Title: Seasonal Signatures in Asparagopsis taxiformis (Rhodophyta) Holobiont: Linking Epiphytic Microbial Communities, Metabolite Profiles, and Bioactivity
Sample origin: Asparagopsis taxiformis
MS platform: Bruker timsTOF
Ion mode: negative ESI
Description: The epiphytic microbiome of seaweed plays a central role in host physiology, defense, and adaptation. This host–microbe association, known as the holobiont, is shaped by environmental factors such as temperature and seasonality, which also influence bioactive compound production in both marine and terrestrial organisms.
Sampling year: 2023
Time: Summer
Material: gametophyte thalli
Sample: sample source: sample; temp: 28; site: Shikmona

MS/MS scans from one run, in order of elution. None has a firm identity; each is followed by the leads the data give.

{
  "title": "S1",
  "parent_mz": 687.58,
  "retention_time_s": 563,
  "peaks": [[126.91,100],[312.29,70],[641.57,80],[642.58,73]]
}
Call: Best ion formula, uncertain: C40H79O8-. A better scan would help confirm this.

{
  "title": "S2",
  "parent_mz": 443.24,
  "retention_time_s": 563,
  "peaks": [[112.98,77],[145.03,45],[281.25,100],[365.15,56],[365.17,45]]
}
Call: The ion is C26H35O6-. A better scan would help confirm this.

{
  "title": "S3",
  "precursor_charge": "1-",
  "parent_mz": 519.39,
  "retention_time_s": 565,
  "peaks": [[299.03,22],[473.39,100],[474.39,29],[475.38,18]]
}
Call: The ion is C28H55O8-. A better scan would help confirm this. Estimated probability 0.92.

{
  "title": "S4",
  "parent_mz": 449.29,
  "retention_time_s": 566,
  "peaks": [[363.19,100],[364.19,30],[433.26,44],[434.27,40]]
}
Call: Best ion formula, uncertain: C26H41O6-. This ion alone may not settle the call.

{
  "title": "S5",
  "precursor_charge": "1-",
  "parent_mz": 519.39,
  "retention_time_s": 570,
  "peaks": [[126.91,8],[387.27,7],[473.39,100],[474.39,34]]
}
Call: The ion is C28H55O8-. A better scan would help confirm this. Estimated probability 0.92.

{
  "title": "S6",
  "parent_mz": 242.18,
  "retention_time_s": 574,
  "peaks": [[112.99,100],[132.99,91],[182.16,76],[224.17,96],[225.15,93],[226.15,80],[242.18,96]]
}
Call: The ion is C13H24NO3-. A better scan would help confirm this.

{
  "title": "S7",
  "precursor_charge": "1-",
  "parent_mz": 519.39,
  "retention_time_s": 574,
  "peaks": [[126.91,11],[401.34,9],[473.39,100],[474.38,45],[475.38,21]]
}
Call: The ion is C28H55O8-. A better scan would help confirm this. Estimated probability 0.91.

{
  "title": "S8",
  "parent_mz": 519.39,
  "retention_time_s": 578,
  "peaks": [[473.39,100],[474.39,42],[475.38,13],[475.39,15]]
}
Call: The ion is C28H55O8-. A better scan would help confirm this. Estimated probability 0.94.

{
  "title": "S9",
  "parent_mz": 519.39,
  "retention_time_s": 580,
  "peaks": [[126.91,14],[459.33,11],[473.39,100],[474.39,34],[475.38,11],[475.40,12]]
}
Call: The ion is C28H55O8-. A better scan would help confirm this. Estimated probability 0.94.

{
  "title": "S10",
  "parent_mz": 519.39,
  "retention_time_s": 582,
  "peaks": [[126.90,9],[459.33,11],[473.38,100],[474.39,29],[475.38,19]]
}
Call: The ion is C28H55O8-. A better scan would help confirm this. Estimated probability 0.94.

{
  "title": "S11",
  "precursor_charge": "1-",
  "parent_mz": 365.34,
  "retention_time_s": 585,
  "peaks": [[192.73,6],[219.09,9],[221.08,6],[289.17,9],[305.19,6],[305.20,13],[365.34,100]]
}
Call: The ion is C24H45O2-. A better scan would help confirm this.

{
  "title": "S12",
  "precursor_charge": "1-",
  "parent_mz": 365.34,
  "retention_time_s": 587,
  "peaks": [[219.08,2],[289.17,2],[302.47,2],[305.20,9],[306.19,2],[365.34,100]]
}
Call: The ion is C24H45O2-. A better scan would help confirm this.

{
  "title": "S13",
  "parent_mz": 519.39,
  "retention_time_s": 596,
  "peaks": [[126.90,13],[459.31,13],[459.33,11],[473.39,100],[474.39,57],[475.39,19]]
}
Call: The ion is C28H55O8-. A better scan would help confirm this. Estimated probability 0.91.

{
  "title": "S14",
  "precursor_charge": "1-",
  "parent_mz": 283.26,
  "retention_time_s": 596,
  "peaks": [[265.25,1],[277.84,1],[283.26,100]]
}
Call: Ion C18H35O2-, likely [M-H]- of C18H36O2; structure open. A better scan would help confirm this. Estimated probability 0.78.

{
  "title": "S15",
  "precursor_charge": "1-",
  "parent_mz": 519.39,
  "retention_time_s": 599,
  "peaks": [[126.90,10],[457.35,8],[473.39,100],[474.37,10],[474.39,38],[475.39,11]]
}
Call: The ion is C28H55O8-. A better scan would help confirm this. Estimated probability 0.91.

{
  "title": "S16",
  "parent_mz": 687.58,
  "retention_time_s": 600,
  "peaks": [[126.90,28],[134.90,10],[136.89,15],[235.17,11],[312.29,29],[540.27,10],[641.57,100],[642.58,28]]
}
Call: Best ion formula, uncertain: C40H79O8-. A better scan would help confirm this.

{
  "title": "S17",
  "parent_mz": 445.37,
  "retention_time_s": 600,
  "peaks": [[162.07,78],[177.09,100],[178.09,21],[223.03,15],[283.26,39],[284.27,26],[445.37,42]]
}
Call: The ion is C29H49O3-. A better scan would help confirm this.

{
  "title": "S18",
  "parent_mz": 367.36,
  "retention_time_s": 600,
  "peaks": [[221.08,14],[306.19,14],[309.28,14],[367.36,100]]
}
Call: Best ion formula, uncertain: C24H47O2-. A better scan would help confirm this.

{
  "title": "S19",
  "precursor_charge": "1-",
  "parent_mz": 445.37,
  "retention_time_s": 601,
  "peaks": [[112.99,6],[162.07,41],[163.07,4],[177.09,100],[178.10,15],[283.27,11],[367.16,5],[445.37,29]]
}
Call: [M-H]- of C29H50O3; a weak lead is Tocopherylquinone, CC1=C(C)C(=O)C(CCC(C)(O)CCCC(C)CCCC(C)CCCC(C)C)=C(C)C1=O or something close to it. A better scan would help confirm this. Estimated probability 0.51.
Possible structures for C29H50O3 [M-H]- (probability): Tocopherylquinone, CC1=C(C)C(=O)C(CCC(C)(O)CCCC(C)CCCC(C)CCCC(C)C)=C(C)C1=O, p=0.51; CCCCCCCCCCCCCCCCC(C)(O)CCC1=C(C)C(=O)C(C)=C(C)C1=O, p=0.11; CC1=C(C)C2(O)OC(C)(CCCC(C)CCCC(C)CCCC(C)C)CCC2=C(C)C1=O, p=0.04; Cc1c(C)c2c(c(C)c1O)CCC(C)(CCCC(C)CCCC(C)CCCC(C)(C)O)O2, p=0.04; something else, p=0.30

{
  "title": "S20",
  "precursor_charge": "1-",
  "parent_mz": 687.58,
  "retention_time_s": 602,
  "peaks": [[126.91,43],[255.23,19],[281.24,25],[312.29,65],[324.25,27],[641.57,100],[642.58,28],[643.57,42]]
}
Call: Best ion formula, uncertain: C40H79O8-. A better scan would help confirm this.

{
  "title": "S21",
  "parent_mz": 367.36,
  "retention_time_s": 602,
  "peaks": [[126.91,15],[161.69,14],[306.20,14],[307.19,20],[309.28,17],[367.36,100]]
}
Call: The ion is C24H47O2-. A better scan would help confirm this.

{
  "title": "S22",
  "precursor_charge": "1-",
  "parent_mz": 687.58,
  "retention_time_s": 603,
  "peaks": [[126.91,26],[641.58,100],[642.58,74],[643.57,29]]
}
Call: Best ion formula, uncertain: C40H79O8-. A better scan would help confirm this.

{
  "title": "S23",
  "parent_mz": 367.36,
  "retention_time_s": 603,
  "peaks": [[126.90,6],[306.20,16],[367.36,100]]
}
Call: The ion is C24H47O2-. A better scan would help confirm this.

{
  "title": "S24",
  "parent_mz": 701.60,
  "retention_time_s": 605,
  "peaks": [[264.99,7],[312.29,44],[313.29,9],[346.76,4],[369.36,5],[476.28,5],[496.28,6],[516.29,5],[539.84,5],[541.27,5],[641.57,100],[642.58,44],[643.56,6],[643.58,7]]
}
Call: Best ion formula, uncertain: C41H81O8-. This ion alone may not settle the call. Estimated probability 0.75.

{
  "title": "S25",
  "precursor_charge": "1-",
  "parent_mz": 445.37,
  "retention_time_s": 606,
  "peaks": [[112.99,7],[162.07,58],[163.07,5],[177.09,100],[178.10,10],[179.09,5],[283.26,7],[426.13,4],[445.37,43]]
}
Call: [M-H]- of C29H50O3; a weak lead is Tocopherylquinone, CC1=C(C)C(=O)C(CCC(C)(O)CCCC(C)CCCC(C)CCCC(C)C)=C(C)C1=O or something close to it. A better scan would help confirm this. Estimated probability 0.51.
Possible structures for C29H50O3 [M-H]- (probability): Tocopherylquinone, CC1=C(C)C(=O)C(CCC(C)(O)CCCC(C)CCCC(C)CCCC(C)C)=C(C)C1=O, p=0.51; CCCCCCCCCCCCCCCCC(C)(O)CCC1=C(C)C(=O)C(C)=C(C)C1=O, p=0.11; CC1=C(C)C2(O)OC(C)(CCCC(C)CCCC(C)CCCC(C)C)CCC2=C(C)C1=O, p=0.04; Cc1c(C)c2c(c(C)c1O)CCC(C)(CCCC(C)CCCC(C)CCCC(C)(C)O)O2, p=0.04; something else, p=0.30
